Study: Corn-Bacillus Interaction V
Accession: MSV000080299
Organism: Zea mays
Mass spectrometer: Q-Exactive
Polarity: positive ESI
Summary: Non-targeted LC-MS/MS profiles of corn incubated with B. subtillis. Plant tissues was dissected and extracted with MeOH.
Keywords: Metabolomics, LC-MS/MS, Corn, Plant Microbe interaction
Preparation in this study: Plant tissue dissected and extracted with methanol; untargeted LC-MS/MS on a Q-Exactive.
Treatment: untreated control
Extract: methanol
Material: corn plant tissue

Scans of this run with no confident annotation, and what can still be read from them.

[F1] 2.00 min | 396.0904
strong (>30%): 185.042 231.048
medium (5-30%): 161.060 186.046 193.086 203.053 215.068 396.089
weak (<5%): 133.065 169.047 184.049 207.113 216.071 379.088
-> Likely DIMBOA + O-Hex, COc1ccc2c(c1)OC(OC1OC(CO)C(O)C(O)C1O)C(=O)N2O or a close isomer (C15H19NO10, [M+Na]+).
Peaks: 161.060 = C10H9O2+; 185.042 = C6H10NaO5+; 193.086 = C11H13O3+; 203.053 = C6H12NaO6+; 215.068 = C11H12NaO3+; 231.048 = C7H12NaO7+; 396.089 = C15H19NNaO10+ (precursor)
Candidates for C15H19NO10 [M+Na]+, with the chance of each: DIMBOA + O-Hex, COc1ccc2c(c1)OC(OC1OC(CO)C(O)C(O)C1O)C(=O)N2O: 0.82; something else: 0.18

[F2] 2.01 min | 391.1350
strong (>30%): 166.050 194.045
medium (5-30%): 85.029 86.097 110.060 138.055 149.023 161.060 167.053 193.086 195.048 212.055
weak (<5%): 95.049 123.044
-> Likely DIMBOA + O-Hex, COc1ccc2c(c1)OC(OC1OC(CO)C(O)C(O)C1O)C(=O)N2O or a close isomer (C15H19NO10, [M+NH4]+). Class: Organooxygen compounds.
Peaks: 85.029 = C4H5O2+; 86.097 = C5H12N+; 110.060 = C6H8NO+; 138.055 = C7H8NO2+; 149.023 = C8H5O3+; 161.060 = C10H9O2+; 166.050 = C8H8NO3+; 193.086 = C11H13O3+; 194.045 = C9H8NO4+; 212.055 = C9H10NO5+
Candidates for C15H19NO10 [M+NH4]+, with the chance of each: DIMBOA + O-Hex, COc1ccc2c(c1)OC(OC1OC(CO)C(O)C(O)C1O)C(=O)N2O: 0.89; something else: 0.11

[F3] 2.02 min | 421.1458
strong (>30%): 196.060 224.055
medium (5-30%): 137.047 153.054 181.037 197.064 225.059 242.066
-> Likely COc1ccc2c(c1OC)OC(OC1OC(CO)C(O)C(O)C1O)C(=O)N2O or a close isomer (C16H21NO11, [M+NH4]+). Class: Organooxygen compounds.
Peaks: 153.054 = C8H9O3+; 181.037 = C8H7NO4+•; 196.060 = C9H10NO4+; 224.055 = C10H10NO5+; 242.066 = C10H12NO6+
Candidates for C16H21NO11 [M+NH4]+, with the chance of each: COc1ccc2c(c1OC)OC(OC1OC(CO)C(O)C(O)C1O)C(=O)N2O: 0.72; something else: 0.28

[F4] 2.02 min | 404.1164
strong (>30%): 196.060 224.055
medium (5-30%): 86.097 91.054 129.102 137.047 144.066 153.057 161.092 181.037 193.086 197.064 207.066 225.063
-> [M+H]+ of C16H21NO11; a weak lead is COc1ccc2c(c1OC)OC(OC1OC(CO)C(O)C(O)C1O)C(=O)N2O or something close to it. Class: Organooxygen compounds.
Peaks: 86.097 = C5H12N+; 91.054 = C7H7+; 137.047 = C7H7NO2+•; 144.066 = C6H10NO3+; 181.037 = C8H7NO4+•; 193.086 = C11H13O3+; 196.060 = C9H10NO4+; 207.066 = C11H11O4+; 224.055 = C10H10NO5+; 225.063 = C10H11NO5+•
Candidates for C16H21NO11 [M+H]+, with the chance of each: COc1ccc2c(c1OC)OC(OC1OC(CO)C(O)C(O)C1O)C(=O)N2O: 0.55; COc1cc2c(cc1OC)N(O)C(=O)C(OC1OC(CO)C(O)C(O)C1O)O2 (in silico): 0.03; something else: 0.42

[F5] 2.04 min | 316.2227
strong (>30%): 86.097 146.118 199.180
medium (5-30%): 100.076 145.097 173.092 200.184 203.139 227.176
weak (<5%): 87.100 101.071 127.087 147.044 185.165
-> C15H30N3O4+; most likely C15H29N3O4 as [M+H]+. No structure assigned.
Peaks: 86.097 = C5H12N+; 100.076 = C5H10NO+; 145.097 = C6H13N2O2+; 146.118 = C7H16NO2+; 147.044 = C9H7O2+; 173.092 = C7H13N2O3+; 185.165 = C10H21N2O+; 199.180 = C11H23N2O+; 203.139 = C9H19N2O3+; 227.176 = C12H23N2O2+ (loss of C3H7NO2)
Candidates for C15H29N3O4 [M+H]+, with the chance of each: Leu-Leu-Ala, CC(C)CC(N)C(=O)NC(CC(C)C)C(=O)NC(C)C(=O)O: 0.21; Leu-Ile-Ala, CCC(C)C(NC(=O)C(N)CC(C)C)C(=O)NC(C)C(=O)O: 0.11; Leu-Ala-Leu, CC(C)CC(N)C(=O)NC(C)C(=O)NC(CC(C)C)C(=O)O: 0.09; Ile-Ile-Ala, CCC(C)C(N)C(=O)NC(C(=O)NC(C)C(=O)O)C(C)CC: 0.07; Ile-Leu-Ala, CCC(C)C(N)C(=O)NC(CC(C)C)C(=O)NC(C)C(=O)O: 0.06; something else: 0.46

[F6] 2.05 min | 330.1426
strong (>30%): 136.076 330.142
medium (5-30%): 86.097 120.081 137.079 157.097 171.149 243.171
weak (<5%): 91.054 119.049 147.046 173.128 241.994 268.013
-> Low-mass fragments fit 120.081 C8H10N+, 91.054 C7H7+, 86.097 C5H12N+. Tentative formulas, best first: C10H25N3O7P+, score 0.16. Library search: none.

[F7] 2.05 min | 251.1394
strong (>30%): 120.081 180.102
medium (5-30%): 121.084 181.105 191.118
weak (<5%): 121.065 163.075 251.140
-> [M+H]+ of C13H18N2O3; a weak lead is COC(=O)C(Cc1ccccc1)NC(=O)C(C)N or something close to it. Class: Carboxylic acids and derivatives.
Peaks: 120.081 = C8H10N+; 163.075 = C10H11O2+ (loss of C3H8N2O); 180.102 = C10H14NO2+ (loss of C3H5NO); 191.118 = C11H15N2O+ (loss of C2H4O2); 251.140 = C13H19N2O3+ (precursor)
Candidates for C13H18N2O3 [M+H]+, with the chance of each: COC(=O)C(Cc1ccccc1)NC(=O)C(C)N: 0.62; something else: 0.38

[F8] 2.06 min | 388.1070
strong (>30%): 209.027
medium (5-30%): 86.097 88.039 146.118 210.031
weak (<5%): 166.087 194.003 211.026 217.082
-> Low-mass fragments fit 88.039 C3H6NO2+, 86.097 C5H12N+. No formula scored well. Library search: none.

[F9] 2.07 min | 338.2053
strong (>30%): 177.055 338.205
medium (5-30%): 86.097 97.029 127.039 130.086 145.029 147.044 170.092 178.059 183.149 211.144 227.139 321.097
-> C15H29N3NaO4+; most likely C15H29N3O4 as [M+Na]+. No structure assigned. Another ion of the same compound would help confirm this.
Peaks: 86.097 = C5H12N+; 97.029 = C5H5O2+; 127.039 = C6H7O3+; 130.086 = C6H12NO2+; 145.029 = C9H5O2+; 147.044 = C9H7O2+; 170.092 = C7H12N3O2+; 177.055 = C10H9O3+; 183.149 = C10H19N2O+; 211.144 = C11H19N2O2+; 227.139 = C11H19N2O3+; 338.205 = C15H29N3NaO4+ (precursor)

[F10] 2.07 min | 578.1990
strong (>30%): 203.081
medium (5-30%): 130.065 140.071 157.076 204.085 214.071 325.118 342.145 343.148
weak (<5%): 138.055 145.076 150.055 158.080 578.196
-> Low-mass fragments fit 157.076 C10H9N2+, 130.065 C9H8N+. No formula scored well. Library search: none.

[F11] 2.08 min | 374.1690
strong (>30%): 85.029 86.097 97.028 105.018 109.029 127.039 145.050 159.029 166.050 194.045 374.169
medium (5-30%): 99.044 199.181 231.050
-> C17H25N3NaO5+; most likely C17H25N3O5 as [M+Na]+. No structure assigned. Another ion of the same compound would help confirm this.
Peaks: 85.029 = C4H5O2+; 86.097 = C5H12N+; 97.028 = C5H5O2+; 99.044 = C5H7O2+; 105.018 = C3H5O4+; 109.029 = C6H5O2+; 127.039 = C6H7O3+; 145.050 = C6H9O4+; 159.029 = C6H7O5+; 166.050 = C8H8NO3+; 194.045 = C9H8NO4+; 199.181 = C11H23N2O+; 231.050 = C10H10NNaO4+•; 374.169 = C17H25N3NaO5+ (precursor)

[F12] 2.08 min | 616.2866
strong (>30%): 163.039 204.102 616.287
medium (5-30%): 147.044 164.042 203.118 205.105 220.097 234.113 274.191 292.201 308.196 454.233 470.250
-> C31H42N3O10+; most likely C31H41N3O10 as [M+H]+. No structure assigned.
Peaks: 147.044 = C9H7O2+; 163.039 = C9H7O3+; 203.118 = C12H15N2O+; 204.102 = C12H14NO2+; 220.097 = C12H14NO3+; 234.113 = C13H16NO3+; 274.191 = C16H24N3O+; 292.201 = C16H26N3O2+; 308.196 = C16H26N3O3+; 454.233 = C25H32N3O5+; 470.250 = C22H36N3O8+; 616.287 = C31H42N3O10+ (precursor)

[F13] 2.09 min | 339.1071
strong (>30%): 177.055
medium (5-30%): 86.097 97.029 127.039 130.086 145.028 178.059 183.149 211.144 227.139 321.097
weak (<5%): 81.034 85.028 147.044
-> Ion formula probably C16H19O8+.
Peaks: 81.034 = C5H5O+; 85.028 = C4H5O2+; 97.029 = C5H5O2+; 127.039 = C6H7O3+; 145.028 = C9H5O2+; 177.055 = C10H9O3+; 321.097 = C16H17O7+ (loss of H2O)

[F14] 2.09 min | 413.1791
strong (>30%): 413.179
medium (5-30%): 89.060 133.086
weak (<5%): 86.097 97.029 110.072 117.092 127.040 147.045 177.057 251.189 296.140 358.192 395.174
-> Low-mass fragments fit 127.040 C6H7O3+, 97.029 C5H5O2+, 89.060 C4H9O2+, 86.097 C5H12N+. No formula scored well. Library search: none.

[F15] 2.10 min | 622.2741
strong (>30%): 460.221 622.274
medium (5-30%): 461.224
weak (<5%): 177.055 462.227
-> C31H41N3NaO9+; most likely C31H41N3O9 as [M+Na]+. No structure assigned.
Peaks: 177.055 = C10H9O3+; 460.221 = C25H31N3NaO4+; 622.274 = C31H41N3NaO9+ (precursor)
Candidates for C31H41N3O9 [M+Na]+, with the chance of each: O=C1CC(c2ccc(OC3OC(CO)C(O)C(O)C3O)cc2)NCCCCN(C(=O)C=Cc2ccc(O)cc2)CCCN1 (in silico): 0.09; NCCCNCCCC(C(=O)C=Cc1ccc(O)cc1)N(C(=O)C=Cc1ccc(O)cc1)C1OC(CO)C(O)C(O)C1O: 0.09; O=C(C=Cc1ccc(O)cc1)NCCCCNCCCNC(=O)C=Cc1ccc(OC2OC(CO)C(O)C(O)C2O)cc1 (in silico): 0.03; O=C(C=Cc1ccc(OC2OC(CO)C(O)C(O)C2O)cc1)NCCCCNCCCNC(=O)C=Cc1ccc(O)cc1 (in silico): 0.03; something else: 0.76

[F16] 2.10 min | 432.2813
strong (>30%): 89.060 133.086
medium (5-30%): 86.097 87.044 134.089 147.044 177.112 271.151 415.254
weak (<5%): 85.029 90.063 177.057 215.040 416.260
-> [M+NH4]+ of C18H38O10, probably Nonaethylene glycol, OCCOCCOCCOCCOCCOCCOCCOCCOCCO. Class: Organooxygen compounds.
Peaks: 87.044 = C4H7O2+; 89.060 = C4H9O2+ (*CCOCCO); 133.086 = C6H13O3+ (*CCOCCOCCO); 147.044 = C9H7O2+; 177.112 = C8H17O4+ (*CCOCCOCCOCCO); 415.254 = C18H39O10+ (loss of NH3)
Candidates for C18H38O10 [M+NH4]+, with the chance of each: Nonaethylene glycol, OCCOCCOCCOCCOCCOCCOCCOCCOCCO: 0.85; something else: 0.15

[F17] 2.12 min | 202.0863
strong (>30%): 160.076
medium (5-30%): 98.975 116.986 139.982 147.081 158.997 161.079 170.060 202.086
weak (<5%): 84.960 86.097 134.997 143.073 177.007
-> Ion formula probably C12H12NO2+.
Peaks: 147.081 = C10H11O+ (loss of C2HNO); 160.076 = C10H10NO+ (loss of C2H2O); 170.060 = C11H8NO+ (loss of CH4O); 202.086 = C12H12NO2+ (precursor)
Candidates for C12H13NO3 [M+H-H2O]+, with the chance of each: methyl 3-hydroxy-3-(1H-indol-3-yl)propanoate, COC(=O)CC(O)c1c[nH]c2ccccc12: 0.16; something else: 0.84

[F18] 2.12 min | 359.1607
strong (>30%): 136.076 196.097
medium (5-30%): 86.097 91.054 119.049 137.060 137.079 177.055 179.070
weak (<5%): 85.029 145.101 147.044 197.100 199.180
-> [M+H]+ of C19H22N2O5; a weak lead is COC(=O)C(Cc1ccc(O)cc1)NC(=O)C(N)Cc1ccc(O)cc1 or something close to it. Class: Carboxylic acids and derivatives.
Peaks: 85.029 = C4H5O2+; 86.097 = C5H12N+; 91.054 = C7H7+; 119.049 = C8H7O+; 136.076 = C8H10NO+; 137.060 = C8H9O2+; 145.101 = C11H13+; 147.044 = C9H7O2+; 177.055 = C10H9O3+; 179.070 = C10H11O3+; 196.097 = C10H14NO3+
Candidates for C19H22N2O5 [M+H]+, with the chance of each: COC(=O)C(Cc1ccc(O)cc1)NC(=O)C(N)Cc1ccc(O)cc1: 0.57; something else: 0.43

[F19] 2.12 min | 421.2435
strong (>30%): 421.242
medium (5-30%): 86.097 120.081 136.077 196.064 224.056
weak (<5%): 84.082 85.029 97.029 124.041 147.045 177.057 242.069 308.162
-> C19H34N4NaO5+; most likely C19H34N4O5 as [M+Na]+. No structure assigned. Another ion of the same compound would help confirm this.
Peaks: 84.082 = C5H10N+; 85.029 = C4H5O2+; 86.097 = C5H12N+; 97.029 = C5H5O2+; 120.081 = C8H10N+; 177.057 = C13H7N+•; 196.064 = C12H8N2O+•; 224.056 = C10H10NO5+; 421.242 = C19H34N4NaO5+ (precursor)

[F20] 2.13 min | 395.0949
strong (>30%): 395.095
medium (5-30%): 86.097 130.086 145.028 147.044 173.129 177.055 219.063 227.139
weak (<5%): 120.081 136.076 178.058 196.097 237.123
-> Precursor loses C6H8O6 to 219.063. Low-mass fragments fit 136.076 C8H10NO+, 120.081 C8H10N+, 86.097 C5H12N+. No formula scored well. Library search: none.

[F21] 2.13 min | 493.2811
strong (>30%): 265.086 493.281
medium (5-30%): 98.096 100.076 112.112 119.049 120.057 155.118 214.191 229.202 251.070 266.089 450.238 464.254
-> [M+H]+ of C28H36N4O4; a weak lead is O=C1C2c3cc(ccc3OC2c2ccc(O)cc2)C2CC(O)=NCCCN1CCCCNCCCN2 or something close to it. Class: 2-arylbenzofuran flavonoids.
Peaks: 98.096 = C6H12N+; 100.076 = C5H10NO+; 112.112 = C7H14N+; 119.049 = C8H7O+; 120.057 = C8H8O+•; 155.118 = C8H15N2O+; 214.191 = C11H24N3O+; 229.202 = C11H25N4O+; 251.070 = C16H11O3+; 265.086 = C17H13O3+; 450.238 = C26H32N3O4+ (loss of C2H5N); 464.254 = C27H34N3O4+ (loss of CH3N); 493.281 = C28H37N4O4+ (precursor)
Candidates for C28H36N4O4 [M+H]+, with the chance of each: O=C1C2c3cc(ccc3OC2c2ccc(O)cc2)C2CC(O)=NCCCN1CCCCNCCCN2: 0.35; O=C1CC2NCCCNCCCCN(CCCN1)C(=O)C=Cc1ccc(O)c(c1)Oc1ccc2cc1: 0.12; O=C1CC2NCCCNCCCCN(CCCN1)C(=O)C1c3c(cccc32)OC1c1ccc(O)cc1: 0.11; O=C1CC2NCCCCNCCCN(CCCN1)C(=O)C1c3cc2ccc3OC1c1ccc(O)cc1: 0.06; something else: 0.36

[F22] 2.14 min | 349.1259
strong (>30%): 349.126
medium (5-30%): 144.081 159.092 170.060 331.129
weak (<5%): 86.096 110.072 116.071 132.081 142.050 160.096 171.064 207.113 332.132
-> Low-mass fragments fit 159.092 C10H11N2+, 144.081 C10H10N+, 142.050 C6H8NO3+, 132.081 C9H10N+, 116.071 C5H10NO2+, 86.096 C5H12N+. No formula scored well. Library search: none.

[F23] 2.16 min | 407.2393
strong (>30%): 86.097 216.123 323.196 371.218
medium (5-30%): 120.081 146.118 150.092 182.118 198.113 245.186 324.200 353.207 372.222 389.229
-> Precursor loses H2O to 389.229, 2 H2O to 371.218, 3 H2O to 353.207, C6H10O5 to 245.186. Tentative formulas, best first: C18H35N2O8+, score 0.66. If right, neutral C18H34N2O8, [M+H]+. Assuming C18H35N2O8+: assigned ions: 389.229 C18H33N2O7+, 371.218 C18H31N2O6+, 353.207 C18H29N2O5+, 323.196 C17H27N2O4+, 245.186 C12H25N2O3+, 216.123 C10H18NO4+, 198.113 C10H16NO3+, 182.118 C10H16NO2+, 150.092 C9H12NO+, 146.118 C7H16NO2+, 120.081 C8H10N+, 86.097 C5H12N+. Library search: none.

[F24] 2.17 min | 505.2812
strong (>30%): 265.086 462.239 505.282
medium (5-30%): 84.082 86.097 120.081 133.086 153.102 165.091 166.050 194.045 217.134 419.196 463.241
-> Ion formula probably C29H37N4O4+. This scan alone may not settle the call.
Peaks: 84.082 = C5H10N+; 86.097 = C5H12N+; 120.081 = C8H10N+; 153.102 = C8H13N2O+; 165.091 = C10H13O2+; 166.050 = C8H8NO3+; 194.045 = C9H8NO4+; 217.134 = C13H17N2O+; 265.086 = C17H13O3+; 419.196 = C25H27N2O4+ (loss of C4H10N2); 462.239 = C27H32N3O4+ (loss of C2H5N); 505.282 = C29H37N4O4+ (precursor)

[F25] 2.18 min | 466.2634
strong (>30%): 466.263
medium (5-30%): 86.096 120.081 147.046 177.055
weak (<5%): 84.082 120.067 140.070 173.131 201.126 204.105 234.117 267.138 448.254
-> C20H37N5NaO6+; most likely C20H37N5O6 as [M+Na]+. No structure assigned. Another ion of the same compound would help confirm this.
Peaks: 84.082 = C5H10N+; 86.096 = C5H12N+; 120.081 = C8H10N+; 140.070 = C7H10NO2+; 177.055 = C10H9O3+; 234.117 = C5H17N5NaO4+; 448.254 = C20H35N5NaO5+ (loss of H2O); 466.263 = C20H37N5NaO6+ (precursor)

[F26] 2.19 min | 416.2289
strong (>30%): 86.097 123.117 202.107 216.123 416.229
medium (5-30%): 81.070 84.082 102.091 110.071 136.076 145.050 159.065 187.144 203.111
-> C20H34NO8+; most likely C20H33NO8 as [M+H]+. No structure assigned. This scan alone may not settle the call.
Peaks: 81.070 = C6H9+; 84.082 = C5H10N+; 86.097 = C5H12N+; 102.091 = C5H12NO+; 123.117 = C9H15+; 136.076 = C8H10NO+; 145.050 = C6H9O4+; 159.065 = C7H11O4+; 202.107 = C9H16NO4+; 216.123 = C10H18NO4+; 416.229 = C20H34NO8+ (precursor)

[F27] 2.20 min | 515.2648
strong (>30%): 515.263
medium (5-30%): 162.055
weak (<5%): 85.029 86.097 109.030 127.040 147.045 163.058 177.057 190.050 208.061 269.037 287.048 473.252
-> Ion formula probably C28H36N4NaO4+. Another ion of the same compound would help confirm this.
Peaks: 85.029 = C4H5O2+; 86.097 = C5H12N+; 127.040 = C7H6NNa+•; 147.045 = C9H7O2+; 162.055 = C9H8NO2+; 177.057 = C13H7N+•; 190.050 = C10H8NO3+; 208.061 = C10H10NO4+; 473.252 = C26H34N4NaO3+ (loss of C2H2O); 515.263 = C28H36N4NaO4+ (precursor)

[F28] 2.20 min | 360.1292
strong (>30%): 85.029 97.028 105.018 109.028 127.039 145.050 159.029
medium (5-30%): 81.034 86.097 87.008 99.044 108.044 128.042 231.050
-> Likely O=C(O)CC(=O)OCC1OC(Oc2ccccc2)C(O)C(O)C1O or a close isomer (C15H18O9, [M+NH4]+).
Peaks: 81.034 = C5H5O+; 85.029 = C4H5O2+; 87.008 = C3H3O3+; 97.028 = C5H5O2+; 99.044 = C5H7O2+; 105.018 = C3H5O4+; 109.028 = C6H5O2+; 127.039 = C6H7O3+; 145.050 = C6H9O4+; 159.029 = C6H7O5+; 231.050 = C9H11O7+
Candidates for C15H18O9 [M+NH4]+, with the chance of each: O=C(O)CC(=O)OCC1OC(Oc2ccccc2)C(O)C(O)C1O: 0.72; something else: 0.28

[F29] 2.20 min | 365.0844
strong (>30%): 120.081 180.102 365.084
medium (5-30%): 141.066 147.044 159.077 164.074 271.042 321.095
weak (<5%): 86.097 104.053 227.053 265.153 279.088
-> Precursor loses CO2 to 321.095. Low-mass fragments fit 159.077 C6H11N2O3+, 141.066 C6H9N2O2+, 120.081 C8H10N+, 86.097 C5H12N+. Tentative formulas, best first: C13H21N2O6S2+, score 0.09. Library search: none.
